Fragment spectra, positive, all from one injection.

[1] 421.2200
55.0549:68[C4H7+] 57.0706:35 81.0701:30 83.0859:165[C6H11+] 92.0229:32 93.0702:43[C7H9+] 100.1124:47 113.9361:31 121.0646:999[C8H9O+] 122.0679:49 136.9847:35 171.1378:483[C10H19O2+] 185.0447:44[C8H9O5+] 189.1203:33 191.1431:63[C13H19O+] 213.0759:143[C10H13O5+]
Annotation: Best ion formula, uncertain: C23H33O7+. tR 11.0 min.

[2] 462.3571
57.0705:93[C4H9+] 69.0705:519[C5H9+] 81.0702:102[C6H9+] 83.0861:280[C6H11+] 95.0860:341[C7H11+] 123.1172:89[C9H15+] 145.1008:106[C11H13+] 147.1168:111[C11H15+] 173.0960:144[C12H13O+] 237.1638:100[C18H21+] 267.1745:153 285.1832:92 317.2468:149[C21H33O2+ (loss of C7H15NO2)] 363.2642:446 363.3045:230[C27H39+ (loss of CH9NO4)] 391.2978:999[C28H39O+ (loss of H9NO3)] 392.3000:115 409.3103:515[C28H41O2+ (loss of 2 H2O + NH3)]
Annotation: Best ion formula, uncertain: C28H48NO4+. tR 11.2 min.

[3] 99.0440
50.6391:88 60.2647:101 69.0340:999[C4H5O+ (loss of CH2O)] 70.9507:84 82.7849:90 99.0443:481[C5H7O2+ precursor]
Annotation: Ion formula C5H7O2+; adduct and structure open. This scan alone may not settle the call. tR 11.3 min.

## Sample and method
Organisms in the study include: Bacteria, Fungi
Instrument: Q Exactive Plus
Preparation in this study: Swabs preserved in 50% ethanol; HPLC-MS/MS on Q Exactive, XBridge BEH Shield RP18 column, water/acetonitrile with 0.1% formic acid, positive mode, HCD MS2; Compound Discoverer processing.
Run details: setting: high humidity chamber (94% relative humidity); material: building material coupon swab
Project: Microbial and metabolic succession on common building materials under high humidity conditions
